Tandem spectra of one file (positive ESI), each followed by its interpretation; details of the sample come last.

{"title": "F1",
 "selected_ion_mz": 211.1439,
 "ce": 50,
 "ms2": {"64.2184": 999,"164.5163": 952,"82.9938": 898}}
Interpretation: Ion formula C11H19N2O2+; adduct and structure open. A better scan would help confirm this. Much of the strong signal is not assigned to this ion. The spectrum may be mixed. tR 407 s.

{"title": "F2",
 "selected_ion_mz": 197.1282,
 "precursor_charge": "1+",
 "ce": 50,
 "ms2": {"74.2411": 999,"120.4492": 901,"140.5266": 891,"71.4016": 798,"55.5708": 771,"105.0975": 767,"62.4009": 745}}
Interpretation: Ion formula C10H17N2O2+; adduct and structure open. A better scan would help confirm this. Much of the strong signal is not assigned to this ion. tR 407 s.

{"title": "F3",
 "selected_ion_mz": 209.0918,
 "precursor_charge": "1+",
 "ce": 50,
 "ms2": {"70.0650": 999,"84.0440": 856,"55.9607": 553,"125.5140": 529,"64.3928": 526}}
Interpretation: Ion formula probably C10H13N2O3+. Likely class: Carboxylic acids and derivatives. tR 407 s.
Assigned peaks: 84.0440 = C4H6NO+ | 70.0650 = C4H8N+

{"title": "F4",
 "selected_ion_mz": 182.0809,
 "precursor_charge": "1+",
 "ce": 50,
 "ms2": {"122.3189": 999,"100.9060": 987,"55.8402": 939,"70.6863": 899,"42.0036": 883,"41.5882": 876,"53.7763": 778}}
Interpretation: Ion formula C9H12NO3+; adduct and structure open. A better scan would help confirm this. Much of the strong signal is not assigned to this ion. tR 407 s.

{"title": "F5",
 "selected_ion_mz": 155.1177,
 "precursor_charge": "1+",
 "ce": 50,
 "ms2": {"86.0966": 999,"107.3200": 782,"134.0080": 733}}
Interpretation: Ion formula C8H15N2O+; adduct and structure open. A better scan would help confirm this. Much of the strong signal is not assigned to this ion. tR 407 s.

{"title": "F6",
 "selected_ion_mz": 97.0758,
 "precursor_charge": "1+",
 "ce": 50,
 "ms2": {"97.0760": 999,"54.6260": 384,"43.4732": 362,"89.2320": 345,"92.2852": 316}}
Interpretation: Ion formula C5H9N2+; adduct and structure open. This ion alone may not settle the call. Much of the strong signal is not assigned to this ion. tR 407 s.

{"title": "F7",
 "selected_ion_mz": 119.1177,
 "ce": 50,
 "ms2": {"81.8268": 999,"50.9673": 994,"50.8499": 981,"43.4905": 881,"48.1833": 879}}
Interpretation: Ion formula C5H15N2O+; adduct and structure open. A better scan would help confirm this. Much of the strong signal is not assigned to this ion. tR 408 s.

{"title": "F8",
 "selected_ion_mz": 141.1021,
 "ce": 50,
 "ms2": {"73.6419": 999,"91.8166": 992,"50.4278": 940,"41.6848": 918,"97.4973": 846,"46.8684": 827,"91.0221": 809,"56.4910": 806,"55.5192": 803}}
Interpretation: Ion formula probably C7H13N2O+. This ion alone may not settle the call. Much of the strong signal is not assigned to this ion. The spectrum may be mixed. tR 408 s.

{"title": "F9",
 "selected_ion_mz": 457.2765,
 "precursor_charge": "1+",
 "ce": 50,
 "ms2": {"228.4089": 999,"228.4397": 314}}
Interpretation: Ion formula probably C20H37N6O6+. This ion alone may not settle the call. Much of the strong signal is not assigned to this ion. tR 408 s.

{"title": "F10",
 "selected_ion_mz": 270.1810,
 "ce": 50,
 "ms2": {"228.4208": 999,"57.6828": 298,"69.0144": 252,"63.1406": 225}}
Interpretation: Ion formula C13H24N3O3+; adduct and structure open. A better scan would help confirm this. Much of the strong signal is not assigned to this ion. tR 408 s.

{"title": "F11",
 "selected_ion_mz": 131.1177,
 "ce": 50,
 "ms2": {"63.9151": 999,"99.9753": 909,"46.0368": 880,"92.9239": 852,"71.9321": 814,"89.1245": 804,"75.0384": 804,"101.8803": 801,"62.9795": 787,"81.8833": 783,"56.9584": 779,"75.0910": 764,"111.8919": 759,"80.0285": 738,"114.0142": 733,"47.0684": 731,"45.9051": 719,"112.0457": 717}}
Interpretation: Ion formula C6H15N2O+; adduct and structure open. A better scan would help confirm this. Much of the strong signal is not assigned to this ion. The spectrum may be mixed. tR 408 s.

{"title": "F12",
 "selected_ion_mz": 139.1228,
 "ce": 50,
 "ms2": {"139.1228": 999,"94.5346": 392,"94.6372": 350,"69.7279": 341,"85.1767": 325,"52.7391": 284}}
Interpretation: Ion formula probably C8H15N2+. May be an in-source fragment. Much of the strong signal is not assigned to this ion. The spectrum may be mixed. tR 408 s.

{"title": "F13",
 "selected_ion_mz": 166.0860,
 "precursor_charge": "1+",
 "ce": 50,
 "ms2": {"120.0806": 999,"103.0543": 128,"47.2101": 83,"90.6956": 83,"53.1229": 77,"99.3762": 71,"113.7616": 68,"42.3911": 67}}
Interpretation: Likely Phenylalanine, NC(Cc1ccccc1)C(=O)O (C9H11NO2, [M+H]+). Likely class: Carboxylic acids and derivatives. A better scan would help confirm this. tR 409 s.
Assigned peaks: 120.0806 = C8H10N+ phenylalanine immonium | 103.0543 = C8H7+ (CH5NO2 lost)
Structure candidates for C9H11NO2 [M+H]+, most likely first: Phenylalanine, NC(Cc1ccccc1)C(=O)O (89%) | other (11%)

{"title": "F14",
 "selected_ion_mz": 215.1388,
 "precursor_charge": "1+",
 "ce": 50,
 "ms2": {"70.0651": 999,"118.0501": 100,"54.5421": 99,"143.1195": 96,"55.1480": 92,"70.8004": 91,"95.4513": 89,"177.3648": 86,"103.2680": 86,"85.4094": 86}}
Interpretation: Ion formula probably C10H19N2O3+. Likely class: Carboxylic acids and derivatives. tR 409 s.
Assigned peaks: 118.0501 = C4H8NO3+ (C6H11N lost) | 70.0651 = C4H8N+

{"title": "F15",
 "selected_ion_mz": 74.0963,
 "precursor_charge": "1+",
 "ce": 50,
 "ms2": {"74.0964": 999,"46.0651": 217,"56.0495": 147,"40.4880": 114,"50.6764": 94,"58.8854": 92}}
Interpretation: Ion formula C4H12N+; adduct and structure open. tR 409 s.

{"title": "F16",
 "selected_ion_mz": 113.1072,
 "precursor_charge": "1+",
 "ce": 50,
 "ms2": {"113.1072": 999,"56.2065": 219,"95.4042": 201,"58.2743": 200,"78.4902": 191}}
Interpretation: Ion formula probably C6H13N2+. This ion alone may not settle the call. tR 409 s.

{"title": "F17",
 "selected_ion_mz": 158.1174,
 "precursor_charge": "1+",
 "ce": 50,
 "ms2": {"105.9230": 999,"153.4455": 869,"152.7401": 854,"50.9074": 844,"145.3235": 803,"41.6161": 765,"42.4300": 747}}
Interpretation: Ion formula C8H16NO2+; adduct and structure open. A better scan would help confirm this. Much of the strong signal is not assigned to this ion. tR 409 s.

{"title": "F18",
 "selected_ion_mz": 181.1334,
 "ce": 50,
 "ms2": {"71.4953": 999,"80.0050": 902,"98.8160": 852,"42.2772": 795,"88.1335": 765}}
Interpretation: Ion formula C10H17N2O+; adduct and structure open. A better scan would help confirm this. Much of the strong signal is not assigned to this ion. tR 409 s.

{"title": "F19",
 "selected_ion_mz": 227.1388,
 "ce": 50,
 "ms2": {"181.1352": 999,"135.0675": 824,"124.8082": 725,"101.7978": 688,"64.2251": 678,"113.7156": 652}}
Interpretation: Ion formula C11H19N2O3+; adduct and structure open. A better scan would help confirm this. Much of the strong signal is not assigned to this ion. tR 410 s.

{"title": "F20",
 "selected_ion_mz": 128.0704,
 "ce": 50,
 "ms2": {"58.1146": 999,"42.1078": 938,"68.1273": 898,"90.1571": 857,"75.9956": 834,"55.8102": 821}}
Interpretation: Ion formula C6H10NO2+; adduct and structure open. A better scan would help confirm this. Much of the strong signal is not assigned to this ion. tR 410 s.

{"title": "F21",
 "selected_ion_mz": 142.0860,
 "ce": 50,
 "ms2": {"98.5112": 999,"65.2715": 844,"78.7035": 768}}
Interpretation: Ion formula C7H12NO2+; adduct and structure open. A better scan would help confirm this. Much of the strong signal is not assigned to this ion. tR 410 s.

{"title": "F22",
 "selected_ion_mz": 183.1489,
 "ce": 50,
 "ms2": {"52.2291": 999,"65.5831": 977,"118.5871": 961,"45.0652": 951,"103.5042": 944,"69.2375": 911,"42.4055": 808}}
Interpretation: Ion formula C10H19N2O+; adduct and structure open. A better scan would help confirm this. Much of the strong signal is not assigned to this ion. The spectrum may be mixed. tR 410 s.

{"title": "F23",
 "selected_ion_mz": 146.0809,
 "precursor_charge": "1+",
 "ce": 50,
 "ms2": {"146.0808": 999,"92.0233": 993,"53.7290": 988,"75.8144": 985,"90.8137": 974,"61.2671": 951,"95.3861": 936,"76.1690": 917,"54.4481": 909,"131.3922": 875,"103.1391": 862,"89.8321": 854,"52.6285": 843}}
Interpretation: Ion formula probably C6H12NO3+. This ion alone may not settle the call. Much of the strong signal is not assigned to this ion. tR 410 s.

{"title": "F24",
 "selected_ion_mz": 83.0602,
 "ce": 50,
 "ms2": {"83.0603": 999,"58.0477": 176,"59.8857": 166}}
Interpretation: Ion formula C4H7N2+; adduct and structure open. May be an in-source fragment. tR 411 s.

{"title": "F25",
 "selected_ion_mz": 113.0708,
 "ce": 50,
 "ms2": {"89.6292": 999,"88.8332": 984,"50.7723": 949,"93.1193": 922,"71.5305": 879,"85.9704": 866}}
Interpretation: Ion formula probably C5H9N2O+. This ion alone may not settle the call. Much of the strong signal is not assigned to this ion. The spectrum may be mixed. tR 411 s.

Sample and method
Mass spectrometer: Thermo Orbitrap Exploris 240
Run type: blank
This injection: material: Bacterial cells
Data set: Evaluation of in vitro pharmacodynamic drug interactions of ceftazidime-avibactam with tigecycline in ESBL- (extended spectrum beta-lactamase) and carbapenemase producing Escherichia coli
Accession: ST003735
